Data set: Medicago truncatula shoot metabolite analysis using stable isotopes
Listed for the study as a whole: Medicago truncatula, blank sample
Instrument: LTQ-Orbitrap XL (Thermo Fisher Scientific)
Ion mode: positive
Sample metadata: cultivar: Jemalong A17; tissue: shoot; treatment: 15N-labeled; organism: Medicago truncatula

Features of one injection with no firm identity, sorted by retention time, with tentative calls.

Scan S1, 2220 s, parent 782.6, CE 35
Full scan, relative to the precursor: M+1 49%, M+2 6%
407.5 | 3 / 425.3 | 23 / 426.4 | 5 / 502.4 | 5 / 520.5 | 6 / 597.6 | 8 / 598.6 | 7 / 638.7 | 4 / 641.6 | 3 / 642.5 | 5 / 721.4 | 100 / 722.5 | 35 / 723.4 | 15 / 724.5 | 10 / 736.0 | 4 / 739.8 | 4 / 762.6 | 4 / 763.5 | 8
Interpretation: Ion formula probably C44H81NO8P+. The call may need more than this one scan.

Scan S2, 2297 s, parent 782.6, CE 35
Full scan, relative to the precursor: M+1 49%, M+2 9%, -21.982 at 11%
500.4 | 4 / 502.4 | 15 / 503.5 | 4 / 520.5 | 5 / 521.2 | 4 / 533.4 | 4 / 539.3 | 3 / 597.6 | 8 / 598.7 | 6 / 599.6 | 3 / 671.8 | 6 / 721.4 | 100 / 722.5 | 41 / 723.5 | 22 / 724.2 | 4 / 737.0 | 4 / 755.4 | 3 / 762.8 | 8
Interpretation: Ion formula probably C44H81NO8P+. The call may need more than this one scan.

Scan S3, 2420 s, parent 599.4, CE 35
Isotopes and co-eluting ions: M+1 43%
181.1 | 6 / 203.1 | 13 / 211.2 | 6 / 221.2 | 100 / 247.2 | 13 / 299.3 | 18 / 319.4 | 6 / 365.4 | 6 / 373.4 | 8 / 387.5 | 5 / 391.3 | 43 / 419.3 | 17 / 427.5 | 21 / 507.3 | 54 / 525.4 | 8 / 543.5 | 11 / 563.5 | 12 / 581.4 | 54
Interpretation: Ion formula probably C40H55O4+. The call may need more than this one scan.

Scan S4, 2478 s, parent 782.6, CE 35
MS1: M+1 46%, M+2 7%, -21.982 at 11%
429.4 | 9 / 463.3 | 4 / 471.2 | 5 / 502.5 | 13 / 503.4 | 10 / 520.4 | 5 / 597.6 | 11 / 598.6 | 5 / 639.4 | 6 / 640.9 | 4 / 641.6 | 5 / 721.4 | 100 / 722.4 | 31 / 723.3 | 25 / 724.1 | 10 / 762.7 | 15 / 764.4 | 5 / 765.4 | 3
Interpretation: Ion formula probably C44H81NO8P+. The call may need more than this one scan.

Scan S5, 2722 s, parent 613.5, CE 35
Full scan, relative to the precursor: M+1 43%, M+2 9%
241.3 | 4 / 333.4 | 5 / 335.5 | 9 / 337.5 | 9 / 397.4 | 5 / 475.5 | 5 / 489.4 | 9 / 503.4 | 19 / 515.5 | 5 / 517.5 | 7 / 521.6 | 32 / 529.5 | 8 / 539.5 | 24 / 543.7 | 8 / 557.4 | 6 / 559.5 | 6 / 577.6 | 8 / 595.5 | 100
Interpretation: Ion formula probably C39H65O5+. The call may need more than this one scan.

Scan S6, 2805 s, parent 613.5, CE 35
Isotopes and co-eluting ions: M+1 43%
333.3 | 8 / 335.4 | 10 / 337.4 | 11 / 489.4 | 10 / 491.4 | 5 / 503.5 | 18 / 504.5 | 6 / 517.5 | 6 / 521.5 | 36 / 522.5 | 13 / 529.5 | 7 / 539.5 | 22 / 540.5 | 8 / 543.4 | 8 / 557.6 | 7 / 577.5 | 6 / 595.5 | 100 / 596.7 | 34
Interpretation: Ion formula probably C39H65O5+. The call may need more than this one scan.

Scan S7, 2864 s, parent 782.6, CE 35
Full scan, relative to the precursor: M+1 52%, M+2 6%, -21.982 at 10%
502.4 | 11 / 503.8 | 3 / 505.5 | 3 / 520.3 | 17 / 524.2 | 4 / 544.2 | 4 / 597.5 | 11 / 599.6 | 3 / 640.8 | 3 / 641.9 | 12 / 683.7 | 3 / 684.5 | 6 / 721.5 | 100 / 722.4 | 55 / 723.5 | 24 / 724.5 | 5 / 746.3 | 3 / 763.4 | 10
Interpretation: Tentatively the lipid PC 36:4 (C44H80NO8P, [M+H]+). The call may need more than this one scan.

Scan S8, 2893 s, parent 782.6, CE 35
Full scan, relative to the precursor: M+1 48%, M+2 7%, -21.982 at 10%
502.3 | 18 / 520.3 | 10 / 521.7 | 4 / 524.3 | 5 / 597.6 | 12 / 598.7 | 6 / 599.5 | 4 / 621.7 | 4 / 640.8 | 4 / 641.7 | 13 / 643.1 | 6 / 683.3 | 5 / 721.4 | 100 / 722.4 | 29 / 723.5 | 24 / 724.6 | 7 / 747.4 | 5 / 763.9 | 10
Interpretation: Ion formula probably C44H81NO8P+. The call may need more than this one scan.
